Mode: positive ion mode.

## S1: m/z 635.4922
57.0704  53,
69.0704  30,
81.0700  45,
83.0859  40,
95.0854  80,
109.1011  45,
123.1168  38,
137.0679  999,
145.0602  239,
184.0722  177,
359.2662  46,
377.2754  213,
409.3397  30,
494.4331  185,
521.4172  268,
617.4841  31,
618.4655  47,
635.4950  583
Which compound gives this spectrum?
Likely formula C35H68N2O6 ([M+Na]+, ion C35H68N2NaO6+). Estimated probability 0.71. Eluted at 25.6 min.
Possible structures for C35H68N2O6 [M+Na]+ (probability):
- 0.16 CC(C)CCCCCCCCCC(O)CC(=O)OC(CCCCCCCCCC(C)C)CC(=O)NC(CCCN)C(=O)O (in silico)
- 0.84 something else
Peak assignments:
- 635.4950 C35H68N2NaO6+ precursor
- 521.4172 C30H58NaO5+
- 359.2662 C20H36N2NaO2+
- 145.0602 C5H9N2O3+
- 137.0679 C5H10N2NaO+
- 109.1011 C8H13+
- 95.0854 C7H11+
- 81.0700 C6H9+
- 57.0704 C4H9+

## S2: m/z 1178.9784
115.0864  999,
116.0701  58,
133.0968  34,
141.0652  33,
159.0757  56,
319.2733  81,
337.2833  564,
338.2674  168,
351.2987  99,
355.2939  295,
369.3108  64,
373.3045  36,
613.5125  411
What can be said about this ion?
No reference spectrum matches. No confident formula. By mass alone: 159.0757 C6H11N2O3+, 116.0701 C5H10NO2+, 115.0864 C5H11N2O+. Eluted at 25.6 min.

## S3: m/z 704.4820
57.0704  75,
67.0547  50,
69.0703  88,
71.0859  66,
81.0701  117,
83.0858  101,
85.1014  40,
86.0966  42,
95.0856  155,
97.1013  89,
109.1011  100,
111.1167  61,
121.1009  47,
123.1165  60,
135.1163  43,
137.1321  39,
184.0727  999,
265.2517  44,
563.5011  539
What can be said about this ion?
A weak lead: PS 31:0, C37H72NO10P, [M+H-H2O]+. Estimated probability 0.69. Eluted at 25.6 min.
Peak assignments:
- 563.5011 C36H67O4+
- 265.2517 C18H33O+
- 184.0727 C5H15NO4P+
- 135.1163 C10H15+
- 123.1165 C9H15+
- 121.1009 C9H13+
- 111.1167 C8H15+
- 109.1011 C8H13+
- 97.1013 C7H13+
- 95.0856 C7H11+
- 86.0966 C5H12N+
- 83.0858 C6H11+
- 81.0701 C6H9+
- 71.0859 C5H11+
- 69.0703 C5H9+
- 67.0547 C5H7+
- 57.0704 C4H9+

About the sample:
Source: Vibrio lentus
Instrument: Q Exactive Plus
Preparation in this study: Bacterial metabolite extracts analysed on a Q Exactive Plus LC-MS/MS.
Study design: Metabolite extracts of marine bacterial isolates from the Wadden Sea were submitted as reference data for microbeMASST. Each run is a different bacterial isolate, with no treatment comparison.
Sample: material: bacterial metabolite extract; setting: Wadden Sea isolate
Study: microbeMASST submission MPI Bremen
MassIVE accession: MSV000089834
